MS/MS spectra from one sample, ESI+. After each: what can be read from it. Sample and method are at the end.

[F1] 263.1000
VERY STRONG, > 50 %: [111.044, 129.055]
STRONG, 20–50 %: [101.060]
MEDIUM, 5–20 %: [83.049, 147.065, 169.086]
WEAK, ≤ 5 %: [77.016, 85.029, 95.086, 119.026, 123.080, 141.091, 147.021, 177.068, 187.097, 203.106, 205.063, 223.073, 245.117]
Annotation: Small ions: 147.065 C6H11O4+, 129.055 C6H9O3+, 111.044 C6H7O2+, 101.060 C5H9O2+, 83.049 C5H7O+. RT = 446 s

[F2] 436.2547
VERY STRONG, > 50 %: [129.055 [C6H9O3+], 147.065 [C6H11O4+ (*OC(=O)CCCCC(=O)O)], 201.112 [C10H17O4+]]
STRONG, 20–50 %: [101.060 [C5H9O2+ (*CCCCC(=O)O)], 111.044 [C6H7O2+]]
MEDIUM, 5–20 %: [183.102 [C10H15O3+], 329.159, 401.210]
WEAK, ≤ 5 %: [79.055, 81.070, 83.049 [C5H7O+], 93.070, 107.086, 119.086, 157.102, 159.117, 171.117, 219.121, 221.154, 295.133, 295.169, 311.149, 323.164, 341.141, 341.175, 347.169, 355.191, 373.160, 373.207, 383.185, 387.143, 387.189, 401.150, 404.272, 419.158, 419.217]
Annotation: Likely (AA-BD)2 linear, O=C(O)CCCCC(=O)OCCCCOC(=O)CCCCC(=O)OCCCCO (C20H34O9, [M+NH4]+). Class: Hydroxy acids and derivatives. RT = 445 s.
Candidates for C20H34O9 [M+NH4]+, with the chance of each: (AA-BD)2 linear, O=C(O)CCCCC(=O)OCCCCOC(=O)CCCCC(=O)OCCCCO 0.81; other 0.19

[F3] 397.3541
VERY STRONG, > 50 %: [199.181 [C11H23N2O+]]
MEDIUM, 5–20 %: [100.076 [C5H10NO+], 151.076 [C9H11O2+], 171.117 [C13H15+], 199.112 [C14H15O+]]
WEAK, ≤ 5 %: [81.070, 89.060, 93.070, 105.070 [C8H9+], 107.086, 109.065, 119.086 [C9H11+], 121.065, 123.081, 131.085, 133.101 [C10H13+], 135.081, 145.102 [C11H13+], 147.081 [C10H11O+], 157.101 [C12H13+], 159.081, 159.117, 161.096, 165.091, 173.096, 175.112, 177.091, 203.107, 213.127, 215.107, 217.122, 231.138, 241.122, 301.143, 319.158, 329.138]
Annotation: Best ion formula, uncertain: C22H45N4O2+. Another ion of the same compound would help confirm this. RT = 451 s

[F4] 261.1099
VERY STRONG, > 50 %: [115.039 [C5H7O3+]]
STRONG, 20–50 %: [261.110 [C13H18NaO4+ (precursor)]]
MEDIUM, 5–20 %: [87.044 [C4H7O2+], 101.023 [C4H5O3+], 111.117 [C8H15+], 129.127, 133.050 [C5H9O4+]]
WEAK, ≤ 5 %: [83.086, 101.060, 106.086, 133.102, 145.101, 157.101, 159.081, 159.117, 171.117, 173.097, 201.091, 201.128, 243.100, 243.138]
Annotation: Ion C13H18NaO4+, likely [M+Na]+ of C13H18O4; structure open. A better scan would help confirm this. RT = 455 s

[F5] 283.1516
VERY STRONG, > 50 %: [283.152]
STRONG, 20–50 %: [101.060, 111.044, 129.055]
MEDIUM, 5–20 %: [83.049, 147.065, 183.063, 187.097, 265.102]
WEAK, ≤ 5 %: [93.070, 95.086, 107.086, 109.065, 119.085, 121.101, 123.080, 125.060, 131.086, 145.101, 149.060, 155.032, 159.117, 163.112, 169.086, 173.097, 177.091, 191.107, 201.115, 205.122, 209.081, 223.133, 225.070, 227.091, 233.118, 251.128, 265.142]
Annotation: Precursor loses H2O to 265.142. Small ions: 147.065 C6H11O4+, 145.101 C11H13+, 129.055 C6H9O3+, 121.101 C9H13+, 101.060 C5H9O2+, 95.086 C7H11+, 83.049 C5H7O+. Tentative formulas, best first: C13H24NaO5+ 0.29. RT = 446 s

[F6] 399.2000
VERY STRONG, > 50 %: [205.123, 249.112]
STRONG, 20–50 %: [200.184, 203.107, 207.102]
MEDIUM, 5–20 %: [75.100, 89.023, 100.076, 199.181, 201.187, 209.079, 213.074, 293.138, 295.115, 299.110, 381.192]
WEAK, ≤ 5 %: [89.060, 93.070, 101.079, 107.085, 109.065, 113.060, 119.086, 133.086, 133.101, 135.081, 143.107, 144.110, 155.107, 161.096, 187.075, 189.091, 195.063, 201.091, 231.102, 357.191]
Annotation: Small ions: 100.076 C5H10NO+, 89.023 C3H5O3+. RT = 449 s

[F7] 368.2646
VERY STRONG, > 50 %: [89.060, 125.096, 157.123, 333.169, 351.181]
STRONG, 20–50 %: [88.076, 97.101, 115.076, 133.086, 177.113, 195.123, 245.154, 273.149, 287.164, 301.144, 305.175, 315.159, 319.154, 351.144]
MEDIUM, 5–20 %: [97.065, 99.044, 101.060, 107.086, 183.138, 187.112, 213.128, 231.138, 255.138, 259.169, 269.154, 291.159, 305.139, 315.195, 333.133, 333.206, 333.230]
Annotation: The ion is C17H38NO7+. RT = 444 s

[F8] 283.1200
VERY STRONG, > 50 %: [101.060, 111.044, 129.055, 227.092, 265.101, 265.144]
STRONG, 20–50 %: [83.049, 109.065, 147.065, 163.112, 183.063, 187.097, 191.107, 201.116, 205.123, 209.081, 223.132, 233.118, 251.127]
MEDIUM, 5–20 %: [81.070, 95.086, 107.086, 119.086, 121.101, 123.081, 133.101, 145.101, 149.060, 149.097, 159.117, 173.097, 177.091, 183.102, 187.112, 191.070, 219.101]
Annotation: Small ions: 163.112 C11H15O+, 159.117 C12H15+, 149.097 C10H13O+, 147.065 C6H11O4+, 145.101 C11H13+, 133.101 C10H13+, 123.081 C8H11O+, 121.101 C9H13+, 119.086 C9H11+, 111.044 C6H7O2+, 109.065 C7H9O+, 107.086 C8H11+, 101.060 C5H9O2+, 95.086 C7H11+, 83.049 C5H7O+, 81.070 C6H9+. RT = 447 s

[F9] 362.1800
VERY STRONG, > 50 %: [345.155 [C16H25O8+]]
STRONG, 20–50 %: [155.071 [C8H11O3+], 173.081 [C8H13O4+], 217.107 [C10H17O5+]]
MEDIUM, 5–20 %: [111.044 [C6H7O2+]]
WEAK, ≤ 5 %: [83.049, 83.086, 95.086, 101.060, 107.086, 111.081, 113.060, 120.102, 127.076, 129.055, 199.097, 225.093, 299.162, 302.154, 327.161, 330.172, 344.189]
Annotation: [M+NH4]+ of C16H24O8; best candidate, uncertain: 1,4,11,14-tetraoxacycloicosane-5,10,15,20-tetrone, O=C1CCCCC(=O)OCCOC(=O)CCCCC(=O)OCCO1. Class: Carboxylic acids and derivatives. RT = 452 s.
Candidates for C16H24O8 [M+NH4]+, with the chance of each: 1,4,11,14-tetraoxacycloicosane-5,10,15,20-tetrone, O=C1CCCCC(=O)OCCOC(=O)CCCCC(=O)OCCO1 0.54; 1,6,11,16-tetraoxacycloicosane-2,5,12,15-tetrone, O=C1CCC(=O)OCCCCOC(=O)CCC(=O)OCCCCO1 0.03; other 0.43

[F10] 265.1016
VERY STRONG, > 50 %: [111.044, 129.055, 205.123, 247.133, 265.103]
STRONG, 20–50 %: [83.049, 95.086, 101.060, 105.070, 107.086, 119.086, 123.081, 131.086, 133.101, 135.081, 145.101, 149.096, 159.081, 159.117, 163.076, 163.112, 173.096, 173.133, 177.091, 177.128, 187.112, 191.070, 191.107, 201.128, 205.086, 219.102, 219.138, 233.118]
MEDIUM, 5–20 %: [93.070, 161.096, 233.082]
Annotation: Small ions: 173.133 C13H17+, 163.112 C11H15O+, 159.117 C12H15+, 149.096 C10H13O+, 145.101 C11H13+, 135.081 C9H11O+, 133.101 C10H13+, 131.086 C10H11+, 129.055 C6H9O3+, 123.081 C8H11O+, 119.086 C9H11+, 111.044 C6H7O2+, 107.086 C8H11+, 105.070 C8H9+, 101.060 C5H9O2+, 95.086 C7H11+, 93.070 C7H9+, 83.049 C5H7O+. RT = 455 s

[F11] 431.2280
VERY STRONG, > 50 %: [111.044 [C6H7O2+], 117.055 [C5H9O3+], 187.097 [C9H15O4+]]
STRONG, 20–50 %: [129.055 [C6H9O3+], 132.045, 169.086 [C9H13O3+], 227.128 [C12H19O4+], 373.187 [C18H29O8+]]
MEDIUM, 5–20 %: [83.049 [C5H7O+], 95.086 [C7H11+], 101.060 [C5H9O2+], 105.070 [C8H9+], 106.065, 107.086 [C8H11+], 109.065 [C7H9O+], 119.085 [C9H11+], 121.065 [C8H9O+], 121.101 [C9H13+], 123.081 [C8H11O+], 133.101 [C10H13+], 135.081 [C9H11O+], 145.101 [C11H13+], 147.065 [C6H11O4+], 147.081 [C10H11O+], 151.076 [C9H11O2+], 159.117 [C12H15+], 163.112 [C11H15O+], 167.071 [C9H11O3+], 171.117 [C13H15+], 175.112 [C12H15O+], 225.102, 245.139 [C12H21O5+], 269.092, 413.197]
WEAK, ≤ 5 %: [95.049 [C6H7O+], 137.060 [C8H9O2+]]
Annotation: Best ion formula, uncertain: C21H35O9+. Possibly formed in the source. RT = 446 s

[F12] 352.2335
VERY STRONG, > 50 %: [173.081 [C8H13O4+]]
STRONG, 20–50 %: [155.071 [C8H11O3+], 183.138 [C11H19O2+], 207.160 [C10H23O4+], 261.133]
MEDIUM, 5–20 %: [89.060 [C4H9O2+], 101.060 [C5H9O2+], 101.096 [C6H13O+], 111.044 [C6H7O2+], 117.055 [C5H9O3+], 133.086 [C6H13O3+], 145.123 [C8H17O2+], 151.097 [C6H15O4+], 157.086 [C8H13O3+], 189.149 [C10H21O3+], 229.143, 289.143, 289.180, 317.138, 317.175, 335.148, 335.186]
WEAK, ≤ 5 %: [81.070, 83.049 [C5H7O+], 93.070, 95.085, 107.086, 115.076, 121.101, 125.096, 129.055 [C6H9O3+], 157.122, 260.127, 271.169, 299.164, 303.125]
Annotation: [M+NH4]+ of C16H30O7; best candidate, uncertain: 6-[2-[2-(2-butoxyethoxy)ethoxy]ethoxy]-6-oxohexanoic acid, CCCCOCCOCCOCCOC(=O)CCCCC(=O)O. RT = 453 s.
Candidates for C16H30O7 [M+NH4]+, with the chance of each: 6-[2-[2-(2-butoxyethoxy)ethoxy]ethoxy]-6-oxohexanoic acid, CCCCOCCOCCOCCOC(=O)CCCCC(=O)O 0.55; other 0.45

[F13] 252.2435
VERY STRONG, > 50 %: [252.244 [C15H30N3+ (precursor)]]
MEDIUM, 5–20 %: [125.107 [C7H13N2+]]
WEAK, ≤ 5 %: [83.086 [C6H11+], 88.022, 88.087, 151.075, 153.139 [C9H17N2+], 170.165 [C9H20N3+], 178.122, 207.186 [C13H23N2+], 220.134]
Annotation: [M+H]+ of C15H29N3; best candidate, uncertain: 2,3-dicyclohexyl-1,1-dimethylguanidine, CN(C)C(=NC1CCCCC1)NC1CCCCC1. Class: Organonitrogen compounds. RT = 452 s.
Candidates for C15H29N3 [M+H]+, with the chance of each: 2,3-dicyclohexyl-1,1-dimethylguanidine, CN(C)C(=NC1CCCCC1)NC1CCCCC1 0.51; other 0.49

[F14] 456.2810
VERY STRONG, > 50 %: [117.055 [C5H9O3+]]
STRONG, 20–50 %: [129.091 [C7H13O2+], 155.107 [C9H15O2+]]
MEDIUM, 5–20 %: [97.065 [C6H9O+], 113.060 [C6H9O2+], 141.091 [C8H13O2+], 161.081 [C7H13O4+]]
WEAK, ≤ 5 %: [89.060, 99.044, 101.060, 123.081, 133.086, 149.097, 171.117, 203.107, 259.134, 283.133, 287.128, 301.142, 311.166, 315.159, 325.144, 329.138, 343.154, 347.149, 361.164, 375.180, 379.177, 389.158, 393.192, 403.169, 407.170, 421.185, 439.198, 447.348, 456.274]
Annotation: Best ion formula, uncertain: C20H42NO10+. RT = 444 s

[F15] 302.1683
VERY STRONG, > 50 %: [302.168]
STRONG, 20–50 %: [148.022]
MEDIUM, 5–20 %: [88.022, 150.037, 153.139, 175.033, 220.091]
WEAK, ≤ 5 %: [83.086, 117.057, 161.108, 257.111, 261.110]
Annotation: Tentative formulas, best first: C17H24N3S+ 0.32. RT = 451 s

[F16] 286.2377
VERY STRONG, > 50 %: [286.238 [C16H32NO3+ (precursor)]]
MEDIUM, 5–20 %: [112.076 [C6H10NO+], 194.050, 200.201 [C12H26NO+], 240.196 [C14H26NO2+], 250.112, 271.214]
WEAK, ≤ 5 %: [82.065 [C5H8N+], 84.045 [C4H6NO+], 86.060 [C4H8NO+], 87.068, 88.076 [C4H10NO+], 100.076 [C5H10NO+], 110.060, 128.071, 143.094, 158.081 [C7H12NO3+], 182.050, 185.178, 199.193, 212.201, 228.196 [C13H26NO2+]]
Annotation: Best ion formula, uncertain: C16H32NO3+. RT = 456 s

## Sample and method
Source given for the study: environmental samples
MS platform: Q Exactive
Setting: coral reef, Moorea
Extract: solid-phase extraction (PPL)
Material: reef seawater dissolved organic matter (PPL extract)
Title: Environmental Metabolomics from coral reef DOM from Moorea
